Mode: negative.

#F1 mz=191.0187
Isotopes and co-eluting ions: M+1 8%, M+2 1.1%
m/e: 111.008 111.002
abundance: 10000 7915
ann: [C5H3O3- (CH4O4 lost)] -
C6H7O7-; most likely C6H8O7 as [M-H]-. No structure assigned. This scan alone may not settle the call. It comes off at 0.8 min. Energy setting: 20.
Structure candidates for C6H8O7 [M-H]-, most likely first: Citric acid, O=C(O)CC(O)(CC(=O)O)C(=O)O, p=0.36 | Glucaro-1,4-lactone, O=C1OC(C(O)C(=O)O)C(O)C1O, p=0.05 | 2-[(3R)-3,5,5-trihydroxy-2-oxooxolan-3-yl]acetic acid, O=C(O)CC1(O)CC(O)(O)OC1=O, p=0.03 | none of these, p=0.56

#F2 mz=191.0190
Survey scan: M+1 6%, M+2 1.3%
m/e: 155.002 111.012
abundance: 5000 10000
Ion formula C6H7O7-; adduct and structure open. This scan alone may not settle the call. Some main peaks are unassigned, so the spectrum may be mixed. It comes off at 1.0 min. Energy setting: 20.

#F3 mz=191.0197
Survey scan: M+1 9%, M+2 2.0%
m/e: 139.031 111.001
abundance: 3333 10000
Ion formula C6H7O7-; adduct and structure open. This scan alone may not settle the call. Some main peaks are unassigned, so the spectrum may be mixed. It comes off at 0.8 min. Energy setting: 20.

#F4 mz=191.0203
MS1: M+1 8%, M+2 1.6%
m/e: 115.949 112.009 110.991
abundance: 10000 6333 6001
Ion formula C6H7O7-; adduct and structure open. This scan alone may not settle the call. Some main peaks are unassigned, so the spectrum may be mixed. It comes off at 0.7 min. Energy setting: 20.

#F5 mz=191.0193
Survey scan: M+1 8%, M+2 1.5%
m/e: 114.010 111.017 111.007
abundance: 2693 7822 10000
Ion formula probably C6H7O7-. Some main peaks are unassigned, so the spectrum may be mixed. It comes off at 0.9 min. Energy setting: 20.

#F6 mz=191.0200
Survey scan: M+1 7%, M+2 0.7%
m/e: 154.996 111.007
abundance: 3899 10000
Ion formula C6H7O7-; adduct and structure open. This scan alone may not settle the call. It comes off at 0.8 min. Energy setting: 20.

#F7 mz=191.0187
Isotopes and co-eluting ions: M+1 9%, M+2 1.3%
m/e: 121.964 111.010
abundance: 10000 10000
ann: - [C5H3O3- (CH4O4 lost)]
C6H7O7-; most likely C6H8O7 as [M-H]-. No structure assigned. This scan alone may not settle the call. It comes off at 0.9 min. Energy setting: 20.
Structure candidates for C6H8O7 [M-H]-, most likely first: Citric acid, O=C(O)CC(O)(CC(=O)O)C(=O)O, p=0.36 | Glucaro-1,4-lactone, O=C1OC(C(O)C(=O)O)C(O)C1O, p=0.05 | 2-[(3R)-3,5,5-trihydroxy-2-oxooxolan-3-yl]acetic acid, O=C(O)CC1(O)CC(O)(O)OC1=O, p=0.03 | none of these, p=0.56

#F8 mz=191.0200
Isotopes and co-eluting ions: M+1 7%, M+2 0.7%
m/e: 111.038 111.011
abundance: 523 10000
Ion formula probably C6H7O7-. Some main peaks are unassigned, so the spectrum may be mixed. It comes off at 0.8 min. Energy setting: 20.

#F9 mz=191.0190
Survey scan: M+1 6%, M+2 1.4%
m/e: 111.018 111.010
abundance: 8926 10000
Ion formula probably C6H7O7-. It comes off at 0.8 min. Energy setting: 20.

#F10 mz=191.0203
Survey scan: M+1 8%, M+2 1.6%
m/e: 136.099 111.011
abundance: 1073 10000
Ion formula C6H7O7-; adduct and structure open. This scan alone may not settle the call. Some main peaks are unassigned, so the spectrum may be mixed. It comes off at 0.7 min. Energy setting: 20.

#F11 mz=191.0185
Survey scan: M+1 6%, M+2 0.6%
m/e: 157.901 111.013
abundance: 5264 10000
Ion formula C6H7O7-; adduct and structure open. This scan alone may not settle the call. Some main peaks are unassigned, so the spectrum may be mixed. It comes off at 0.8 min. Energy setting: 20.

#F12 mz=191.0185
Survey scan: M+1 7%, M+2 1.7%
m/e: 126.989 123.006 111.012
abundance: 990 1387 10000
Ion formula C6H7O7-; adduct and structure open. This scan alone may not settle the call. Some main peaks are unassigned, so the spectrum may be mixed. It comes off at 0.8 min. Energy setting: 20.

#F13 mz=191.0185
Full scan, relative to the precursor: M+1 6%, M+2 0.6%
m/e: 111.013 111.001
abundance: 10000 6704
Ion formula probably C6H7O7-. Some main peaks are unassigned, so the spectrum may be mixed. It comes off at 0.8 min. Energy setting: 20.

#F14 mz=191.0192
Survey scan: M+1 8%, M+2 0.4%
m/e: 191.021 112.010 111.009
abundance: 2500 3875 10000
ann: [C6H7O7- precursor] - [C5H3O3- (CH4O4 lost)]
C6H7O7-; most likely C6H8O7 as [M-H]-. No structure assigned. This scan alone may not settle the call. It comes off at 0.8 min. Energy setting: 20.
Structure candidates for C6H8O7 [M-H]-, most likely first: Citric acid, O=C(O)CC(O)(CC(=O)O)C(=O)O, p=0.36 | Glucaro-1,4-lactone, O=C1OC(C(O)C(=O)O)C(O)C1O, p=0.05 | 2-[(3R)-3,5,5-trihydroxy-2-oxooxolan-3-yl]acetic acid, O=C(O)CC1(O)CC(O)(O)OC1=O, p=0.03 | none of these, p=0.56

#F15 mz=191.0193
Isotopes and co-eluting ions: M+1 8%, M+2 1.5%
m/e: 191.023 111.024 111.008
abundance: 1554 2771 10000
ann: - - [C5H3O3- (CH4O4 lost)]
C6H7O7-; most likely C6H8O7 as [M-H]-. No structure assigned. This scan alone may not settle the call. It comes off at 0.9 min. Energy setting: 20.
Structure candidates for C6H8O7 [M-H]-, most likely first: Citric acid, O=C(O)CC(O)(CC(=O)O)C(=O)O, p=0.36 | Glucaro-1,4-lactone, O=C1OC(C(O)C(=O)O)C(O)C1O, p=0.05 | 2-[(3R)-3,5,5-trihydroxy-2-oxooxolan-3-yl]acetic acid, O=C(O)CC1(O)CC(O)(O)OC1=O, p=0.03 | none of these, p=0.56

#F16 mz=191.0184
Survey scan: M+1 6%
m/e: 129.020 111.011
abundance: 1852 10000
Ion formula probably C6H7O7-. This scan alone may not settle the call. Some main peaks are unassigned, so the spectrum may be mixed. It comes off at 0.9 min. Energy setting: 20.

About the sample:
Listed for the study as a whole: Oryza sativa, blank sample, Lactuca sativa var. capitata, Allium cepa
Mass spectrometer: Waters Xevo G2 Q-Tof
Run details: tissue: fruit storage parenchyma(fruit flesh), septum; organism: Citrus sphaerocarpa; biomaterial provider: Hoshi University
Dataset: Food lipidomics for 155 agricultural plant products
